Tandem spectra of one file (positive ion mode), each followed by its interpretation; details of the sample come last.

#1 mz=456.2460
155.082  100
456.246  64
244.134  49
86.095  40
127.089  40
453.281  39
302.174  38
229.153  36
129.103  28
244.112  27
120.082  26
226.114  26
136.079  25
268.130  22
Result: Ion C20H34N5O7+, likely [M+H]+ of C20H33N5O7; structure open. This scan alone may not settle the call. Estimated probability 0.87. RT 134 s.
Peaks: 129.103 = C6H13N2O+; 155.082 = C7H11N2O2+; 226.114 = C5H16N5O5+; 229.153 = C11H21N2O3+; 244.134 = C15H18NO2+; 302.174 = C18H24NO3+; 456.246 = C20H34N5O7+ (precursor)

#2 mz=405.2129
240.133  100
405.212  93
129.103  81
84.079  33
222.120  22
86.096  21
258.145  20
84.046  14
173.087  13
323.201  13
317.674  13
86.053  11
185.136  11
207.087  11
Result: Best ion formula, uncertain: C20H29N4O5+. This scan alone may not settle the call. Estimated probability 0.80. RT 131 s.
Peaks: 86.096 = C5H12N+; 129.103 = C6H13N2O+; 207.087 = C9H11N4O2+; 240.133 = C11H18N3O3+; 258.145 = C11H20N3O4+; 405.212 = C20H29N4O5+ (precursor)

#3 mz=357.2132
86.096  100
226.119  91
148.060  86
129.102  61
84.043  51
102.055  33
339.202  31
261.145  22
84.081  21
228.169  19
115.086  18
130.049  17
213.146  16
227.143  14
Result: Ion C16H29N4O5+, likely [M+H]+ of C16H28N4O5; structure open. Estimated probability 0.86. RT 137 s.
Peaks: 84.081 = C5H10N+; 86.096 = C5H12N+; 102.055 = C4H8NO2+; 115.086 = C5H11N2O+; 129.102 = C6H13N2O+; 130.049 = C5H8NO3+; 148.060 = C5H10NO4+; 226.119 = C10H16N3O3+; 227.143 = C14H17N3+•; 228.169 = C11H22N3O2+; 261.145 = C11H21N2O5+ (loss of C5H8N2); 339.202 = C16H27N4O4+ (loss of H2O)

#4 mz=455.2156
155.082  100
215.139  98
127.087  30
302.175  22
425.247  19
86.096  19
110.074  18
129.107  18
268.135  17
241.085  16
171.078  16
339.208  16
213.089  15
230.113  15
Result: Best ion formula, uncertain: C20H31N4O8+. This scan alone may not settle the call. Estimated probability 0.77. RT 132 s.
Peaks: 86.096 = C5H12N+; 127.087 = C6H11N2O+; 171.078 = C10H9N3+•; 215.139 = C10H19N2O3+; 230.113 = C9H16N3O4+; 241.085 = C15H13O3+; 302.175 = C18H24NO3+

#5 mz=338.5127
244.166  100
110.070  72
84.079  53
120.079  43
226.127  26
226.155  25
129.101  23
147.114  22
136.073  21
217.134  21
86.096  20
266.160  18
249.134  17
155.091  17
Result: Small ions: 86.096 C5H12N+. Often a marker: 86.096 (leucine or isoleucine immonium); isomers are possible. No confident formula. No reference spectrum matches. RT 137 s.

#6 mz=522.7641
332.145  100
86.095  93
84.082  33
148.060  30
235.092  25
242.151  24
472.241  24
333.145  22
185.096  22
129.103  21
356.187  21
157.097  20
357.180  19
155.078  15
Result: Small ions: 129.103 C6H13N2O+, 86.095 C5H12N+. Often a marker: 86.095 (leucine or isoleucine immonium); isomers are possible. No confident formula. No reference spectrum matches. RT 130 s.

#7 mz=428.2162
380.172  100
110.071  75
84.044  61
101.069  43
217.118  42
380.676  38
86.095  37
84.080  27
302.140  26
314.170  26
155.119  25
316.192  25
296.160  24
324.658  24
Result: Small ions: 155.119 C8H15N2O+, 101.069 C4H9N2O+, 86.095 C5H12N+, 84.080 C5H10N+. Often a marker: 86.095 (leucine or isoleucine immonium), 84.080 (lysine or pipecolate immonium); isomers are possible. No confident formula. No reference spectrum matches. RT 137 s.

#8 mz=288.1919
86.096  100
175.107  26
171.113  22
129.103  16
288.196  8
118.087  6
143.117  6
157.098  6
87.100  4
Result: Tentatively Ile-Gly-Val, CCC(C)C(N)C(=O)NCC(=O)NC(C(=O)O)C(C)C or a related isomer (C13H25N3O4, [M+H]+). Class: Polypeptides. Estimated probability 0.56. RT 129 s.
Ranked candidates for C13H25N3O4 [M+H]+: Ile-Gly-Val, CCC(C)C(N)C(=O)NCC(=O)NC(C(=O)O)C(C)C (0.56); Leu-Gly-Val, CC(C)CC(N)C(=O)NCC(=O)NC(C(=O)O)C(C)C (0.06); something else (0.38)
Peaks: 86.096 = C5H12N+; 118.087 = C5H12NO2+; 129.103 = C6H13N2O+; 143.117 = C7H15N2O+; 171.113 = C8H15N2O2+; 175.107 = C7H15N2O3+

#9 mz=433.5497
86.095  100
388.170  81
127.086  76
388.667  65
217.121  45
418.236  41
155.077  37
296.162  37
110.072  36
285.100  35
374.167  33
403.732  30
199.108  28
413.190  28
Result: Small ions: 86.095 C5H12N+. Often a marker: 86.095 (leucine or isoleucine immonium); isomers are possible. No confident formula. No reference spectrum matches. RT 133 s.

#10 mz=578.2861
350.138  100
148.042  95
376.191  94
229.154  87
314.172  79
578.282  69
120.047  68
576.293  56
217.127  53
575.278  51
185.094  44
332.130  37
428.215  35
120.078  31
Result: Ion C24H44N5O9S+, likely [M+H]+ of C24H43N5O9S; structure open. Estimated probability 0.81. RT 131 s.
Ranked candidates for C24H43N5O9S [M+H]+: CC(C)CC(NC(=O)C1CCCN1C(=O)C(CCS(C)=O)NC(=O)C(NC(=O)C(N)C(C)O)C(C)O)C(=O)O (in silico) (0.07); CCC(C)C(NC(=O)C1CCCN1C(=O)C(CCS(C)=O)NC(=O)C(NC(=O)C(N)C(C)O)C(C)O)C(=O)O (in silico) (0.03); something else (0.90)
Peaks: 120.047 = C4H10NOS+; 148.042 = C5H10NO2S+; 217.127 = C8H17N4O3+; 229.154 = C11H21N2O3+; 350.138 = C13H24N3O6S+; 578.282 = C24H44N5O9S+ (precursor)

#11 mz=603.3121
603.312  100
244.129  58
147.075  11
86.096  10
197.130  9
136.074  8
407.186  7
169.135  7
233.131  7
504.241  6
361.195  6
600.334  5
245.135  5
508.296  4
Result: Best ion formula, uncertain: C29H43N6O8+. This scan alone may not settle the call. Estimated probability 0.81. RT 138 s.
Ranked candidates for C29H42N6O8 [M+H]+: CC(C)C(N)C(=O)N1CCCC1C(=O)NC(Cc1ccc(O)cc1)C(=O)N1CCCC1C(=O)NC(CCC(N)=O)C(=O)O (0.25); CC(C)C(NC(=O)C1CCCN1)C(=O)NC(Cc1ccc(O)cc1)C(=O)NC(CCC(N)=O)C(=O)N1CCCC1C(=O)O (in silico) (0.07); something else (0.68)
Peaks: 86.096 = C5H12N+; 147.075 = C5H11N2O3+; 233.131 = C18H17+; 244.129 = C10H18N3O4+; 504.241 = C24H34N5O7+ (loss of C5H9NO); 603.312 = C29H43N6O8+ (precursor)

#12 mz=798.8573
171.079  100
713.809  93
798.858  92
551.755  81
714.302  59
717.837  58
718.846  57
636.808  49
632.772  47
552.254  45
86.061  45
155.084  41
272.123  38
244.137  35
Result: Small ions: 86.061 C4H8NO+. No confident formula. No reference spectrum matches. RT 132 s.

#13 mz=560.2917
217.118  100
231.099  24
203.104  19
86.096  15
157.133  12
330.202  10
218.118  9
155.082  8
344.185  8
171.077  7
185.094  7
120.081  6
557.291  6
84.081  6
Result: Ion C24H42N5O10+, likely [M+H]+ of C24H41N5O10; structure open. This scan alone may not settle the call. Estimated probability 0.91. RT 139 s.
Ranked candidates for C24H41N5O10 [M+H]+: CCC(C)C(NC(=O)C(CCC(=O)O)NC(=O)C(N)C(C)O)C(=O)N1CCCC1C(=O)NC(C(=O)O)C(C)O (in silico) (0.11); CC(C)CC(NC(=O)C(CCC(=O)O)NC(=O)C(N)C(C)O)C(=O)N1CCCC1C(=O)NC(C(=O)O)C(C)O (in silico) (0.07); something else (0.82)
Peaks: 84.081 = C5H10N+; 86.096 = C5H12N+; 120.081 = C8H10N+; 155.082 = C7H11N2O2+; 157.133 = C8H17N2O+; 171.077 = C7H11N2O3+; 203.104 = C11H13N3O+•; 217.118 = C9H17N2O4+; 231.099 = C9H15N2O5+; 330.202 = C15H28N3O5+

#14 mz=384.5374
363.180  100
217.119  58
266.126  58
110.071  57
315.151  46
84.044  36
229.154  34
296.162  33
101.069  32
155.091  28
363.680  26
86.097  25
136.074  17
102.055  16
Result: Small ions: 102.055 C4H8NO2+, 86.097 C5H12N+. Often a marker: 86.097 (leucine or isoleucine immonium); isomers are possible. No confident formula. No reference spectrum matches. RT 132 s.

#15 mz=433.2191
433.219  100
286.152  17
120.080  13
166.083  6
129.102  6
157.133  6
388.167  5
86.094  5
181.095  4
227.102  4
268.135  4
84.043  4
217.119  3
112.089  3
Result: Best ion formula, uncertain: C20H29N6O5+. Estimated probability 0.58. RT 135 s.
Peaks: 84.043 = C4H6NO+; 120.080 = C8H10N+; 129.102 = C6H13N2O+; 157.133 = C8H17N2O+; 433.219 = C20H29N6O5+ (precursor)

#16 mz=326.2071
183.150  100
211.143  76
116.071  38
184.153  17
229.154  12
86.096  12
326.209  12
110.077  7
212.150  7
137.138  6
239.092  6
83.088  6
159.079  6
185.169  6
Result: Ion C16H28N3O4+, likely [M+H]+ of C16H27N3O4; structure open. This scan alone may not settle the call. Estimated probability 0.74. RT 130 s.
Ranked candidates for C16H27N3O4 [M+H]+: Pro-Leu-Pro, CC(C)CC(NC(=O)C1CCCN1)C(=O)N1CCCC1C(=O)O (0.21); Pro-Ile-Pro, CCC(C)C(NC(=O)C1CCCN1)C(=O)N1CCCC1C(=O)O (0.19); something else (0.60)
Peaks: 86.096 = C5H12N+; 116.071 = C5H10NO2+; 211.143 = C11H19N2O2+; 229.154 = C11H21N2O3+ (loss of C5H7NO); 326.209 = C16H28N3O4+ (precursor)

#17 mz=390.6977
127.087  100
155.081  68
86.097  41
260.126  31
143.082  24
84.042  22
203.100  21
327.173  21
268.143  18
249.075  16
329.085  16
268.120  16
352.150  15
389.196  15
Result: Small ions: 127.087 C6H11N2O+, 86.097 C5H12N+. Often a marker: 86.097 (leucine or isoleucine immonium); isomers are possible. No confident formula. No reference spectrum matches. RT 126 s.

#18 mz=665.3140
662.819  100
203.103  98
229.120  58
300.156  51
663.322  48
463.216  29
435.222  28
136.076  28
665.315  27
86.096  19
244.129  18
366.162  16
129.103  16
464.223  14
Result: Ion C30H45N6O11+, likely [M+H]+ of C30H44N6O11; structure open. Class: Polypeptides. Estimated probability 0.91. RT 139 s.
Peaks: 86.096 = C5H12N+; 129.103 = C6H13N2O+; 136.076 = C8H10NO+; 244.129 = C10H18N3O4+; 300.156 = C13H22N3O5+; 665.315 = C30H45N6O11+ (precursor)

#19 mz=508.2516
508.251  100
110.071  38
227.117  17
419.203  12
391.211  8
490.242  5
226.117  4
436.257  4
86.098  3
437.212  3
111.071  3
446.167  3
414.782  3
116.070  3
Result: Ion C22H34N7O7+, likely [M+H]+ of C22H33N7O7; structure open. This scan alone may not settle the call. Estimated probability 0.90. RT 128 s.
Ranked candidates for C22H33N7O7 [M+H]+: CCC(C)C(NC(=O)CNC(=O)C1CCC(=O)N1)C(=O)NC(Cc1cnc[nH]1)C(=O)NC(C)C(=O)O (in silico) (0.17); something else (0.83)
Peaks: 110.071 = C5H8N3+; 116.070 = C5H10NO2+; 226.117 = C10H16N3O3+; 227.117 = C14H15N2O+; 419.203 = C19H27N6O5+ (loss of C3H7NO2); 436.257 = C21H34N5O5+ (loss of CN2O2); 437.212 = C19H29N6O6+ (loss of C3H5NO); 490.242 = C22H32N7O6+ (loss of H2O); 508.251 = C22H34N7O7+ (precursor)

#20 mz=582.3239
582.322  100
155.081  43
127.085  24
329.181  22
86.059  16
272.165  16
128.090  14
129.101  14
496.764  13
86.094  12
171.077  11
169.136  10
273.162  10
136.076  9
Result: Small ions: 136.076 C8H10NO+, 86.059 C4H8NO+. Often a marker: 136.076 (tyrosine immonium); isomers are possible. No confident formula. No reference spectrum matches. RT 140 s.

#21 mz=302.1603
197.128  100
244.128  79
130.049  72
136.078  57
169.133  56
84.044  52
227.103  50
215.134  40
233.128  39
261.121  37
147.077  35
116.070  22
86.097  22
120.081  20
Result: Small ions: 130.049 C5H8NO3+, 120.081 C8H10N+, 116.070 C5H10NO2+, 86.097 C5H12N+, 84.044 C4H6NO+. Often a marker: 120.081 (phenylalanine immonium), 86.097 (leucine or isoleucine immonium), 84.044 (glutamate or glutamine fragment); isomers are possible. No confident formula. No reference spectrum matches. RT 137 s.

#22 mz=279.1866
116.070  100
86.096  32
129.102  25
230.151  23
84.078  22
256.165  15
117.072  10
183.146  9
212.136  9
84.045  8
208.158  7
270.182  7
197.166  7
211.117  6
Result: Best ion formula, uncertain: C19H23N2+. This scan alone may not settle the call. Some main peaks are unassigned, so the spectrum may be mixed. RT 136 s.

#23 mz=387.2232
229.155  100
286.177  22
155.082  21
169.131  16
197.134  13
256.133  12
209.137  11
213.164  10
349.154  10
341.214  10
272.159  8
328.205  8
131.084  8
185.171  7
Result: Best ion formula, uncertain: C17H31N4O6+. Estimated probability 0.79. RT 124 s.
Peaks: 155.082 = C7H11N2O2+; 209.137 = C9H21O5+; 229.155 = C11H21N2O3+; 256.133 = C16H18NO2+; 272.159 = C12H22N3O4+

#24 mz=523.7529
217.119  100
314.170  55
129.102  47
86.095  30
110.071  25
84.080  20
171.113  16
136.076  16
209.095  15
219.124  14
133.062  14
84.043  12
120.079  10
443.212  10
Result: Small ions: 136.076 C8H10NO+, 86.095 C5H12N+, 84.080 C5H10N+. Often a marker: 136.076 (tyrosine immonium), 86.095 (leucine or isoleucine immonium), 84.080 (lysine or pipecolate immonium); isomers are possible. No confident formula. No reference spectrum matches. RT 139 s.

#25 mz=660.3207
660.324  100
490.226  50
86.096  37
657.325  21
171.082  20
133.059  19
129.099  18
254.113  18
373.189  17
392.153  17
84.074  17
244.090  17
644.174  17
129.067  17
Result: Ion C27H46N7O12+, likely [M+H]+ of C27H45N7O12; structure open. This scan alone may not settle the call. Estimated probability 0.88. RT 127 s.
Peaks: 86.096 = C5H12N+; 660.324 = C27H46N7O12+ (precursor)

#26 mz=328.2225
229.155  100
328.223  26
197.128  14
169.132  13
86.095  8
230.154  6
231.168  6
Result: Ion C16H30N3O4+, likely [M+H]+ of C16H29N3O4; structure open. Estimated probability 0.95. RT 138 s.
Ranked candidates for C16H29N3O4 [M+H]+: Diprotin B, CC(C)CC(NC(=O)C1CCCN1C(=O)C(N)C(C)C)C(=O)O (0.30); CCC(C)C(NC(=O)C1CCCN1C(=O)C(N)C(C)C)C(=O)O (0.30); something else (0.40)
Peaks: 169.132 = C9H17N2O+; 197.128 = C10H17N2O2+; 229.155 = C11H21N2O3+ (loss of C5H9NO); 230.154 = C15H20NO+ (loss of CH10N2O3); 328.223 = C16H30N3O4+ (precursor)

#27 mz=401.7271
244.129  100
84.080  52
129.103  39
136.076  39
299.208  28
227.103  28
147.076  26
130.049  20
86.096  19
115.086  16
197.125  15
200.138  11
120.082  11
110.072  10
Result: Small ions: 136.076 C8H10NO+, 130.049 C5H8NO3+, 129.103 C6H13N2O+, 115.086 C5H11N2O+, 86.096 C5H12N+, 84.080 C5H10N+. Often a marker: 136.076 (tyrosine immonium), 86.096 (leucine or isoleucine immonium), 84.080 (lysine or pipecolate immonium); isomers are possible. No confident formula. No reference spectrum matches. RT 134 s.

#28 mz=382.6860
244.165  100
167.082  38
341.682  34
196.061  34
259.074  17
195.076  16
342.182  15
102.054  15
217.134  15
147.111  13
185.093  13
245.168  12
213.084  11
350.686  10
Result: Small ions: 147.111 C6H15N2O2+, 102.054 C4H8NO2+. No confident formula. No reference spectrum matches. RT 134 s.

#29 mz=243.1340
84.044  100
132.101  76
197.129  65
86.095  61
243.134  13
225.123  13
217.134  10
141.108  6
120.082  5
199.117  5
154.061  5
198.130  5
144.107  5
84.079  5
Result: Ion C11H19N2O4+, likely [M+H]+ of C11H18N2O4; structure open. Class: Carboxylic acids and derivatives. Estimated probability 0.80. RT 138 s.
Ranked candidates for C11H18N2O4 [M+H]+: 3-(5-butan-2-yl-3,6-dioxopiperazin-2-yl)propanoic acid, CCC(C)C1NC(=O)C(CCC(=O)O)NC1=O (0.07); PyroglutamylIsoleucine, CCC(C)C(NC(=O)C1CCC(=O)N1)C(=O)O (0.06); Pyroglutamylleucine, CC(C)CC(NC(=O)C1CCC(=O)N1)C(=O)O (0.05); something else (0.82)
Peaks: 84.044 = C4H6NO+; 132.101 = C6H14NO2+; 197.129 = C10H17N2O2+ (loss of CH2O2); 225.123 = C11H17N2O3+ (loss of H2O); 243.134 = C11H19N2O4+ (precursor)

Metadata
Organism listed for the study: Homo sapiens
Mass spectrometer: maXis
Medium: brain heart infusion broth
Setting: aerobic
Strain: Escherichia sp. 3 2 53FAA
Material: culture supernatant
Extract: SPE, 100% methanol elution
Method: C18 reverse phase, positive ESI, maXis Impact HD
Title: HMP cultures full set
